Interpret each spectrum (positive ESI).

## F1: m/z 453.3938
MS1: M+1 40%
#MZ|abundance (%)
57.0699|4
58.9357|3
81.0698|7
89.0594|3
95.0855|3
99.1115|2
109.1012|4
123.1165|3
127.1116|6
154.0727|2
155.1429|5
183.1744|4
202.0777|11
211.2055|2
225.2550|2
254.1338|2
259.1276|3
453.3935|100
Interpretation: Ion formula probably C28H53O4+. Estimated probability 0.68. RT = 9.6 min CE 23.
Peaks:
  453.3935 C28H53O4+ precursor
  211.2055 C14H27O+
  183.1744 C12H23O+
  155.1429 C10H19O+
  127.1116 C8H15O+
  123.1165 C9H15+
  109.1012 C8H13+
  95.0855 C7H11+
  81.0698 C6H9+
  57.0699 C4H9+

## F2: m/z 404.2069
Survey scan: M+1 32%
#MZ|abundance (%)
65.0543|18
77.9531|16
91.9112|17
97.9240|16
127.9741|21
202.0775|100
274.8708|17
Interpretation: Ion formula probably C22H30NO6+. Estimated probability 0.66. RT = 9.6 min CE 23.
Peaks:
  202.0775 C16H10+•
  127.9741 C4O5+•
Structure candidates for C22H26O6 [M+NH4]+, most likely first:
  Tofogliflozin, CCc1ccc(Cc2ccc3c(c2)C2(OC3)OC(CO)C(O)C(O)C2O)cc1: 30%
  other: 70%

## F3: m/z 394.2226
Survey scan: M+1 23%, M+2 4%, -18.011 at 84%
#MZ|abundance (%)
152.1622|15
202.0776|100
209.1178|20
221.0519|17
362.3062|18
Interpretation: Ion formula probably C21H32NO6+. Another ion of the same compound would help confirm this. Estimated probability 0.74. RT = 9.6 min CE 23.
Peaks:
  209.1178 C12H17O3+ (loss of C9H15NO3)
  202.0776 C16H10+•

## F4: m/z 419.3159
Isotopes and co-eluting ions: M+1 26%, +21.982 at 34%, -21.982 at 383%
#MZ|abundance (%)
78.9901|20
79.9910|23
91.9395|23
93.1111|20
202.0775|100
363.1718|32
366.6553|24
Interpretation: Ion formula probably C26H43O4+. A better scan would help confirm this. RT = 9.6 min CE 23.

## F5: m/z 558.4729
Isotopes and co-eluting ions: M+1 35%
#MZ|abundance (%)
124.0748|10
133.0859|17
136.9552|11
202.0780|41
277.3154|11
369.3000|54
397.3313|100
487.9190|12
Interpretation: Likely formula C32H60O6 ([M+NH4]+, ion C32H64NO6+). Estimated probability 0.97. RT = 9.6 min CE 23.
Peaks:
  397.3313 C24H45O4+ (loss of C8H19NO2)
  369.3000 C22H41O4+ (loss of C10H23NO2)
Structure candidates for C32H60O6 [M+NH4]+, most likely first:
  2,2-bis(octanoyloxymethyl)butyl decanoate, CCCCCCCCCC(=O)OCC(CC)(COC(=O)CCCCCCC)COC(=O)CCCCCCC: 8%
  other: 92%

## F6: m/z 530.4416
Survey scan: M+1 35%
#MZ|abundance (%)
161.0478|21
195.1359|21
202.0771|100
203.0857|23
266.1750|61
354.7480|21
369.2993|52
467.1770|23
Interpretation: Ion formula probably C30H60NO6+. RT = 9.6 min CE 23.

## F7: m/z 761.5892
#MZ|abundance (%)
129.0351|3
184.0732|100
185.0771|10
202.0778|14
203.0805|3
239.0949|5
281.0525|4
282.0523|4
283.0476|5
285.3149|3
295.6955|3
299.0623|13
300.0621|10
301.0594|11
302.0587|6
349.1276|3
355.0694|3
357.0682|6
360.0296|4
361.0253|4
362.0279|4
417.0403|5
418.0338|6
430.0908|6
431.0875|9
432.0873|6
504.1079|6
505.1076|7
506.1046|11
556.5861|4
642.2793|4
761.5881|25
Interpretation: Lipid PC 34:1 (C42H82NO8P, [M+H]+); chains and positions are not fixed. What was isolated is the M+1 isotope of that ion. Estimated probability 0.90. The spectrum may be mixed. RT = 9.6 min CE 23.

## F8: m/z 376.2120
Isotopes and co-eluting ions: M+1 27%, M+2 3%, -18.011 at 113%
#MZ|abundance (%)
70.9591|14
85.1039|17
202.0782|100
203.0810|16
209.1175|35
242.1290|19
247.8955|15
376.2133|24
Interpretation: Ion formula probably C21H30NO5+. A better scan would help confirm this. Estimated probability 0.80. RT = 9.6 min CE 23.
Peaks:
  376.2133 C21H30NO5+ precursor
  209.1175 C12H17O3+ (loss of C9H13NO2)
  202.0782 C16H10+•

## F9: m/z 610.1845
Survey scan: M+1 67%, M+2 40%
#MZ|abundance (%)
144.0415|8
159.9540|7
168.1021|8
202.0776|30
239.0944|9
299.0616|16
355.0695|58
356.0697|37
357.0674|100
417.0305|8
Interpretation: Reads as siloxane background ion. A better scan would help confirm this. Estimated probability 0.93. RT = 9.6 min CE 23.

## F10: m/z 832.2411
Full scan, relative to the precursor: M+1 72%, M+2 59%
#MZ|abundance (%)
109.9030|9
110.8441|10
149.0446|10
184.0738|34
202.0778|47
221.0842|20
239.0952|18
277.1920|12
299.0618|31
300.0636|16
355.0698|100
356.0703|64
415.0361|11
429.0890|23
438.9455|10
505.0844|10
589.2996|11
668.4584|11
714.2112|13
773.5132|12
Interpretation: Reads as siloxane background ion. A better scan would help confirm this. Estimated probability 0.93. RT = 9.6 min CE 23.

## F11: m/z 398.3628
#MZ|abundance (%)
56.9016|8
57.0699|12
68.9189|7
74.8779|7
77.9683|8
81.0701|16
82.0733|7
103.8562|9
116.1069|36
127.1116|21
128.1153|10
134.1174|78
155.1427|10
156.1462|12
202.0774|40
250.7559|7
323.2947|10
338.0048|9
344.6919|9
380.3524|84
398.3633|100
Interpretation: Tentatively the lipid FA 18:1 amide of diisopropanolamine (C24H47NO3, [M+H]+). Estimated probability 0.57. The spectrum may be mixed. RT = 9.6 min CE 23.
Peaks:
  398.3633 C24H48NO3+ precursor
  380.3524 C24H46NO2+ (loss of H2O)
  323.2947 C21H39O2+ (loss of C3H9NO)
  155.1427 C10H19O+
  134.1174 C6H16NO2+
  127.1116 C8H15O+
  116.1069 C6H14NO+
  81.0701 C6H9+
  57.0699 C4H9+

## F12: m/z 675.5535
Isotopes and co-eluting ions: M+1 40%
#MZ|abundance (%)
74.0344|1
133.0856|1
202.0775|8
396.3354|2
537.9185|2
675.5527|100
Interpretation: Composition C40H76NaO6+; not identified further. Another ion of the same compound would help confirm this. RT = 9.6 min CE 23.

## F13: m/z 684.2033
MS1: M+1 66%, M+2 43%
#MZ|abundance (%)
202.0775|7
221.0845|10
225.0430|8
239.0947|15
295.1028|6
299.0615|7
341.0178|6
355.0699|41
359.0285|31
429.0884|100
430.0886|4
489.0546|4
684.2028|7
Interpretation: Reads as siloxane background ion. Estimated probability 0.95. RT = 9.6 min CE 23.

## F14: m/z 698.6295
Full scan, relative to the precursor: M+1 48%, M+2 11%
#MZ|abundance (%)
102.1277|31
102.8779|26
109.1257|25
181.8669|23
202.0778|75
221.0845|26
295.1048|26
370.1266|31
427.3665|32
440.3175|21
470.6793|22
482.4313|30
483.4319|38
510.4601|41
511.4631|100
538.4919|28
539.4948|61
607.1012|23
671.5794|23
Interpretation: Composition C42H84NO6+; not identified further. A better scan would help confirm this. RT = 9.6 min CE 23.

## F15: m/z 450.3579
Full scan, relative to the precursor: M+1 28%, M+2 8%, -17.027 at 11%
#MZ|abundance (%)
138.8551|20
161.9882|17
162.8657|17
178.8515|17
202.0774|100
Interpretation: Ion formula probably C27H48NO4+. RT = 9.6 min CE 23.

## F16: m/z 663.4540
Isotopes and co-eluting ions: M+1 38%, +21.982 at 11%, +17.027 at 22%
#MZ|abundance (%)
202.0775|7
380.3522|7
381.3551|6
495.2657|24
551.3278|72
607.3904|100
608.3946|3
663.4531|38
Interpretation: [M+H]+ of C42H63O4P, probably Tris(2,4-di-tert-butylphenyl)phosphate, CC(C)(C)c1ccc(OP(=O)(Oc2ccc(C(C)(C)C)cc2C(C)(C)C)Oc2ccc(C(C)(C)C)cc2C(C)(C)C)c(C(C)(C)C)c1. Likely class: Organic phosphoric acids and derivatives. Estimated probability 0.78. RT = 9.6 min CE 23.
Peaks:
  663.4531 C42H64O4P+ precursor
  607.3904 C38H56O4P+ (loss of C4H8)
  551.3278 C34H48O4P+ (loss of C8H16)
  495.2657 C30H40O4P+ (loss of C12H24)
Structure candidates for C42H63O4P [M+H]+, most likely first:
  Tris(2,4-di-tert-butylphenyl)phosphate, CC(C)(C)c1ccc(OP(=O)(Oc2ccc(C(C)(C)C)cc2C(C)(C)C)Oc2ccc(C(C)(C)C)cc2C(C)(C)C)c(C(C)(C)C)c1: 78%
  other: 22%

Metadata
Organism or sample type: Homo sapiens
Mass spectrometer: Thermo Orbitrap Exploris 240
Preparation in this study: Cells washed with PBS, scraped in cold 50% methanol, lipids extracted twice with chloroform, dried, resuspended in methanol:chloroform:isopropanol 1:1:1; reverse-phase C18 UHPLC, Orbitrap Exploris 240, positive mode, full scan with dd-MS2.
Run details: strain: HFF-hTERT fibroblasts; treatment: HCMV infection (TB40/E-GFP); time: 48 hours post infection; material: cultured fibroblast cells; sample source: Primary human fibroblast cells (HFF)
Data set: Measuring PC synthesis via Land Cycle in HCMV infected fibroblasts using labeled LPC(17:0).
